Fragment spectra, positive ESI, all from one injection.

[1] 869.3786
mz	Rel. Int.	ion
67.055	472	C5H7+
79.054	645	C6H7+
81.070	504	C6H9+
89.060	576	C4H9O2+
91.054	751	C7H7+
93.070	688	C7H9+
95.049	999	C6H7O+
95.086	817	C7H11+
105.070	699	C8H9+
107.085	465	C8H11+
117.070	841	C9H9+
119.086	539	C9H11+
121.101	289	C9H13+
129.070	545	C10H9+
131.085	631	C10H11+
133.086	290
133.101	313
143.086	546	C11H11+
145.101	632	C11H13+
155.086	384	C12H11+
167.085	408	C13H11+
169.101	349	C13H13+
171.117	367	C13H15+
181.101	346	C14H13+
193.101	273	C15H13+
195.117	281	C15H15+
249.164	410	C19H21+
307.204	553	C20H28NaO+
Annotation: Tentative composition C40H62NaO19+. This spectrum alone may not be enough to confirm it. Confidence 0.75. Retention 351 s.

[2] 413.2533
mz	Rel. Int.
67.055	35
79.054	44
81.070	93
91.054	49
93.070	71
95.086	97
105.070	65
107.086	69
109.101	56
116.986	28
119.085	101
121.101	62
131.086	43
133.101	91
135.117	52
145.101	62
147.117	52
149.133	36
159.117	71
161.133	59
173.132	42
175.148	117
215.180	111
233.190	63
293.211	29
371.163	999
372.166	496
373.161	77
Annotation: Tentative composition C22H37O7+. This ion alone may not settle the call. Much of the strong signal is not assigned to this ion. Retention 351 s.

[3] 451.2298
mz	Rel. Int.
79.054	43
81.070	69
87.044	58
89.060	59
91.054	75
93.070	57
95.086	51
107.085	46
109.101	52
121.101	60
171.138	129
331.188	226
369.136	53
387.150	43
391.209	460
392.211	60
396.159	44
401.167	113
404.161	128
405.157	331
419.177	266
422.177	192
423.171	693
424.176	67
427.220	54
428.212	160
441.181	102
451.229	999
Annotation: Likely formula C22H36O8 ([M+Na]+, ion C22H36NaO8+). Much of the strong signal is not assigned to this ion. Retention 351 s.

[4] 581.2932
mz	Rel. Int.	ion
67.055	98	C5H7+
79.054	129	C6H7+
81.070	169	C6H9+
85.065	96	C5H9O+
89.060	108	C4H9O2+
91.054	105	C7H7+
93.070	179	C7H9+
95.086	210	C7H11+
105.070	155	C8H9+
107.086	140	C8H11+
109.101	94	C8H13+
119.086	240	C9H11+
121.101	126	C9H13+
131.086	156	C10H11+
133.101	210
145.101	231	C11H13+
147.117	153	C11H15+
159.117	185	C12H15+
171.117	93	C13H15+
173.132	89	C13H17+
185.132	153	C14H17+
199.148	90	C15H19+
201.164	315	C15H21+
341.209	294	C20H30NaO3+
401.230	408	C22H34NaO5+ (loss of C6H12O6)
461.251	492	C24H38NaO7+ (loss of C4H8O4)
521.272	616	C26H42NaO9+ (loss of C2H4O2)
581.293	999	precursor
Annotation: Tentative composition C28H46NaO11+. This ion alone may not settle the call. Confidence 0.65. Retention 352 s.

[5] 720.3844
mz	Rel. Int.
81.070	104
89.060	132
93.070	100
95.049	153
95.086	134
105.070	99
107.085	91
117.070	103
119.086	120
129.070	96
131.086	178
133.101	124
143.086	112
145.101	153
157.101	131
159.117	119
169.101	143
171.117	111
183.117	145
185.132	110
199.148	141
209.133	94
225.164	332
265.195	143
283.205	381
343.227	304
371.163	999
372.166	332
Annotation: Low-mass fragments fit 171.117 C13H15+, 169.101 C13H13+, 159.117 C12H15+, 157.101 C12H13+, 145.101 C11H13+, 143.086 C11H11+, 131.086 C10H11+, 129.070 C10H9+, 119.086 C9H11+, 117.070 C9H9+, 107.085 C8H11+, 105.070 C8H9+, 95.086 C7H11+, 95.049 C6H7O+, 93.070 C7H9+, 89.060 C4H9O2+, 81.070 C6H9+. No formula scored well. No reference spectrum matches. Retention 352 s.

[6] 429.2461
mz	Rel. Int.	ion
57.070	38	C4H9+
67.055	50	C5H7+
81.070	82	C6H9+
91.054	72	C7H7+
93.070	71	C7H9+
95.085	100	C7H11+
105.070	54	C8H9+
107.085	103	C8H11+
109.101	59	C8H13+
119.086	248	C9H11+
121.101	66	C9H13+
133.065	116	C9H9O+
133.101	111
135.117	60	C10H15+
145.101	51	C11H13+
147.117	52	C11H15+
149.133	63	C11H17+
159.117	55	C12H15+
175.148	82	C13H19+
189.164	75	C14H21+
215.180	68	C16H23+
233.190	62	C16H25O+ (loss of C4H13NaO7)
249.185	40
293.211	56	C18H29O3+ (loss of C2H9NaO5)
394.162	50
403.164	96
403.666	40
429.246	999	precursor
Annotation: [M+Na]+ of C20H38O8; best candidate, uncertain: CCCCCCCCCC(=O)OCCOCCOCCOCCOCC(=O)O. A better scan would help confirm this. Confidence 0.65. Retention 352 s.
Chance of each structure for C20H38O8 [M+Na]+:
- 0.65 CCCCCCCCCC(=O)OCCOCCOCCOCCOCC(=O)O
- 0.35 none of these

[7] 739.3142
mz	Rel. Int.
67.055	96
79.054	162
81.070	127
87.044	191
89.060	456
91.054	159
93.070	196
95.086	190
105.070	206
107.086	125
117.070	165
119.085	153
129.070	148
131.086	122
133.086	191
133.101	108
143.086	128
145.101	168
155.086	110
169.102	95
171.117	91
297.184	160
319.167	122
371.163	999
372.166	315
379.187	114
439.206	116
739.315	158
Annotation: Low-mass fragments fit 171.117 C13H15+, 169.102 C13H13+, 155.086 C12H11+, 145.101 C11H13+, 143.086 C11H11+, 131.086 C10H11+, 129.070 C10H9+, 119.085 C9H11+, 117.070 C9H9+, 107.086 C8H11+, 105.070 C8H9+, 95.086 C7H11+, 93.070 C7H9+, 91.054 C7H7+, 89.060 C4H9O2+, 87.044 C4H7O2+, 81.070 C6H9+, 79.054 C6H7+, 67.055 C5H7+. No formula scored well. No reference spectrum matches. Retention 352 s.

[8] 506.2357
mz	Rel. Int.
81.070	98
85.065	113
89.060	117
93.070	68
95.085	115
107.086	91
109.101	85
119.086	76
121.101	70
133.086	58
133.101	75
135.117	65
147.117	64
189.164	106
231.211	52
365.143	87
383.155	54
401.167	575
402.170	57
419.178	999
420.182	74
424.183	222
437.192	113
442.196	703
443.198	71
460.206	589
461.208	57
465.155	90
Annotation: Low-mass fragments fit 147.117 C11H15+, 135.117 C10H15+, 121.101 C9H13+, 119.086 C9H11+, 109.101 C8H13+, 107.086 C8H11+, 95.085 C7H11+, 93.070 C7H9+, 89.060 C4H9O2+, 85.065 C5H9O+, 81.070 C6H9+. Candidate ion formulas, none certain: C19H41NO12P+, score 0.08. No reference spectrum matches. Retention 352 s.

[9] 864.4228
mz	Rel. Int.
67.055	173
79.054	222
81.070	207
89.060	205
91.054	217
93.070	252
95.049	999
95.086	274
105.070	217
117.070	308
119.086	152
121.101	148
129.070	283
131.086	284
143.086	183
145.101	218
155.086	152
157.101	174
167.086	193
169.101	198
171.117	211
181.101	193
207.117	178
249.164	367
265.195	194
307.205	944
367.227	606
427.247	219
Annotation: Low-mass fragments fit 171.117 C13H15+, 169.101 C13H13+, 157.101 C12H13+, 155.086 C12H11+, 145.101 C11H13+, 143.086 C11H11+, 131.086 C10H11+, 129.070 C10H9+, 121.101 C9H13+, 119.086 C9H11+, 117.070 C9H9+, 105.070 C8H9+, 95.086 C7H11+, 95.049 C6H7O+, 93.070 C7H9+, 91.054 C7H7+, 89.060 C4H9O2+, 81.070 C6H9+, 79.054 C6H7+, 67.055 C5H7+. No formula scored well. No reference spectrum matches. Retention 353 s.

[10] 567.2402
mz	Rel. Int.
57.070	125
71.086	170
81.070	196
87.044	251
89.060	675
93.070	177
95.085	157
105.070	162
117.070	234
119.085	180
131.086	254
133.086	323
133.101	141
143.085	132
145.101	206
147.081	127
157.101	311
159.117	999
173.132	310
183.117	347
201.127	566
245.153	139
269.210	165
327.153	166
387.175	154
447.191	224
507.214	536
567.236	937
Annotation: Low-mass fragments fit 173.132 C13H17+, 159.117 C12H15+, 157.101 C12H13+, 145.101 C11H13+, 143.085 C11H11+, 131.086 C10H11+, 119.085 C9H11+, 117.070 C9H9+, 105.070 C8H9+, 95.085 C7H11+, 93.070 C7H9+, 89.060 C4H9O2+, 87.044 C4H7O2+, 81.070 C6H9+, 71.086 C5H11+, 57.070 C4H9+. No formula scored well. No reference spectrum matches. Retention 353 s.

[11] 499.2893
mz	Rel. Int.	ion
57.070	39
59.050	39
81.070	50	C6H9+
89.060	59	C4H9O2+
91.054	36
93.070	34
95.085	50	C7H11+
103.075	38
105.070	47	C8H9+
107.085	31
109.101	33
119.086	56	C9H11+
131.085	35
133.101	57
145.101	59	C11H13+
159.117	45	C12H15+
171.138	999	C10H19O2+
172.141	181
175.148	39
176.151	38
185.132	38
199.169	398	C12H23O2+
200.173	99
201.164	71	C15H21+
241.195	43	C18H25+
259.206	44	C18H27O+
431.178	32
438.217	32
Annotation: Tentative composition C26H43O9+. Confidence 0.59. Retention 353 s.

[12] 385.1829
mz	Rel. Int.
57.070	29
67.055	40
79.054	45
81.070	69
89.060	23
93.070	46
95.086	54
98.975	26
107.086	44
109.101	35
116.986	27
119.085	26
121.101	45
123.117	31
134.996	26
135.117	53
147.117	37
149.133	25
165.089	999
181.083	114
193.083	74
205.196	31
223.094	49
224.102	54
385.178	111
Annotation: Low-mass fragments fit 135.117 C10H15+, 95.086 C7H11+, 81.070 C6H9+. Candidate ion formulas, none certain: C17H30NaO8+, score 0.27. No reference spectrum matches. Retention 354 s.

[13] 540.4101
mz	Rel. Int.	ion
57.034	999	C3H5O+
59.050	297	C3H7O+
69.070	20
81.070	73	C6H9+
87.044	39
89.060	81	C4H9O2+
95.086	21
97.065	37
99.080	214	C6H11O+
101.096	61	C6H13O+
115.075	156	C6H11O2+
117.091	79	C6H13O2+
133.086	36
157.122	512	C9H17O2+
158.126	23
175.133	40
199.169	23
215.164	39
227.201	61	C14H27O2+
447.349	35
Annotation: Likely formula C27H54O9 ([M+NH4]+, ion C27H58NO9+). Class: Organooxygen compounds. Confidence 0.88. Retention 354 s.
Chance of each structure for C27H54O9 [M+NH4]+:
- 0.19 C=CCOCC(C)OCC(C)OCC(C)OCC(C)OCC(C)OCC(C)OCC(C)OCC(C)O (in silico)
- 0.03 C=CCOC(C)COC(C)COC(C)COC(C)COC(C)COC(C)COC(C)COC(C)CO (in silico)
- 0.78 none of these

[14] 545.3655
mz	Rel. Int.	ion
57.070	29	C4H9+
67.055	14
69.070	10
71.086	34	C5H11+
73.029	18	C3H5O2+
73.065	9
81.070	22	C6H9+
85.101	24	C6H13+
87.044	49	C4H7O2+
89.060	167	C4H9O2+
90.063	20
93.070	13
95.086	22	C7H11+
109.101	11
121.065	9
133.086	81
134.089	10
171.138	10
177.113	18	C8H17O4+
199.169	429	C12H23O2+
200.173	345
201.175	175
202.178	24
227.201	66	C14H27O2+
302.095	13
503.319	49	C24H48NaO9+ (loss of C3H6)
545.366	999	precursor
Annotation: Tentative composition C27H54NaO9+. Confidence 0.56. Retention 355 s.
Chance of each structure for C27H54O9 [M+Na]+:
- 0.29 CCCCCCCCCC(=O)OCCOCCOCCOCCOCCOCCOCCOC(C)C
- 0.09 CCCCCCCCCCCC(=O)OCCOCCOCCOCCOCCOCCOCCOC
- 0.04 heptacos-1-ene-4,6,8,10,12,14,16,18,24-nonol, C=CCC(O)CC(O)CC(O)CC(O)CC(O)CC(O)CC(O)CC(O)CCCCCC(O)CCC
- 0.58 none of these

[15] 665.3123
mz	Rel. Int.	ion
67.055	232	C5H7+
79.054	235	C6H7+
81.070	374	C6H9+
87.044	267	C4H7O2+
89.060	690	C4H9O2+
93.070	376	C7H9+
95.085	299	C7H11+
105.070	305	C8H9+
107.086	294	C8H11+
117.070	243	C9H9+
119.085	291	C9H11+
121.101	257	C9H13+
131.085	413	C10H11+
133.086	369
133.101	303
143.086	253	C11H11+
145.101	355	C11H13+
157.101	242	C12H13+
159.117	271	C12H15+
171.117	320	C13H15+
185.012	304
185.132	237	C14H17+
203.023	999
221.033	349
227.180	444	C17H23+
287.200	312	C19H27O2+
605.294	246	C30H46NaO11+ (loss of C2H4O2)
665.314	526	precursor
Annotation: Tentative composition C32H50NaO13+. This ion alone may not settle the call. Confidence 0.51. Retention 355 s.

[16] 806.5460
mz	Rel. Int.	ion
87.044	34
89.060	223	C4H9O2+
133.086	118
177.112	29
199.169	999	C12H23O2+
200.173	62
Annotation: [M+NH4]+ of C38H76O16, probably CCCCCCCCCC(=O)OCCOCCOCCOCCOCCOCCOCCOCCOCCOCCOCCOCCOCCOCCO. Class: Fatty Acyls. Confidence 0.73. Retention 357 s.
Chance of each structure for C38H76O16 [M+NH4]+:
- 0.73 CCCCCCCCCC(=O)OCCOCCOCCOCCOCCOCCOCCOCCOCCOCCOCCOCCOCCOCCO
- 0.27 none of these

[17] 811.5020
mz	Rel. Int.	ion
67.054	83	C5H7+
69.034	82	C4H5O+
79.054	136	C6H7+
81.070	78	C6H9+
87.044	86	C4H7O2+
89.060	198	C4H9O2+
91.054	112	C7H7+
93.070	119	C7H9+
95.049	49	C6H7O+
95.085	103	C7H11+
105.070	82	C8H9+
107.085	102	C8H11+
117.070	90	C9H9+
119.086	65	C9H11+
129.070	52	C10H9+
131.086	111	C10H11+
133.086	86
133.101	92
143.086	74	C11H11+
145.101	93	C11H13+
151.112	51	C10H15O+
155.085	51	C12H11+
157.101	55	C12H13+
159.117	59	C12H15+
169.101	65	C13H13+
199.170	50	C12H23O2+
200.173	54
811.503	999	precursor
Annotation: [M+Na]+ of C38H76O16; best candidate, uncertain: CCCCCCCCCC(=O)OCCOCCOCCOCCOCCOCCOCCOCCOCCOCCOCCOCCOCCOCCO. This ion alone may not settle the call. Confidence 0.68. Retention 358 s.

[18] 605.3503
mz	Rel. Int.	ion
57.070	10	C4H9+
71.086	14	C5H11+
73.029	10	C3H5O2+
81.070	8	C6H9+
85.101	8	C6H13+
87.044	38	C4H7O2+
89.060	62	C4H9O2+
95.086	9	C7H11+
133.086	30
177.112	9	C8H17O4+
199.169	27	C12H23O2+
201.163	12	C15H21+
227.128	10	C12H19O4+
227.201	19	C14H27O2+
275.110	12	C10H20NaO7+
305.158	9	C12H26NaO7+
319.136	10	C12H24NaO8+
331.172	8	C14H28NaO7+
349.183	24	C14H30NaO8+
363.163	14	C14H28NaO9+
407.189	104	C16H32NaO10+ (loss of C12H22O2)
433.204	12	C18H34NaO10+ (loss of C10H20O2)
451.215	18	C18H36NaO11+ (loss of C10H18O)
503.318	8	C24H48NaO9+ (loss of C4H6O3)
547.345	71	C26H52NaO10+ (loss of C2H2O2)
548.346	9
561.324	8	C26H50NaO11+ (loss of C2H4O)
605.351	999	precursor
Annotation: [M+Na]+ of C28H54O12; best candidate, uncertain: CCCCCCCCCC(=O)OCCOCCOCCOCCOCCOCCOCCOCCOCC(=O)O. Confidence 0.69. Retention 358 s.
Chance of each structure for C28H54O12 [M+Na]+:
- 0.69 CCCCCCCCCC(=O)OCCOCCOCCOCCOCCOCCOCCOCCOCC(=O)O
- 0.31 none of these

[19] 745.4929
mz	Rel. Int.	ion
57.070	31
59.050	22
71.086	40
73.029	38
81.070	38
85.101	21
87.044	103	C4H7O2+
89.023	25
89.060	406	C4H9O2+
95.086	40	C7H11+
117.091	23
131.070	24
133.086	219
177.112	63	C8H17O4+
185.154	30
199.169	999	C12H23O2+
200.173	54
227.201	35
269.211	97	C16H29O3+
270.213	31
313.237	37
410.205	31
447.347	21
Annotation: Likely formula C36H72O15 ([M+H]+, ion C36H73O15+). Confidence 0.77. Retention 359 s.
Chance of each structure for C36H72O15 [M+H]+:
- 0.26 CCCCCCCCCC(=O)OCCOCCOCCOCCOCCOCCOCCOCCOCCOCCOCCOCCOCCO
- 0.74 none of these

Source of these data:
Source: Homo sapiens
Acquired on: Q Exactive
Study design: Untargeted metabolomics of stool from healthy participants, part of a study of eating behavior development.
Sample: material: stool; extract: ethanol-water (9:1); clinical group: healthy; method: C18 RP-UHPLC, Q Exactive, positive mode
Title: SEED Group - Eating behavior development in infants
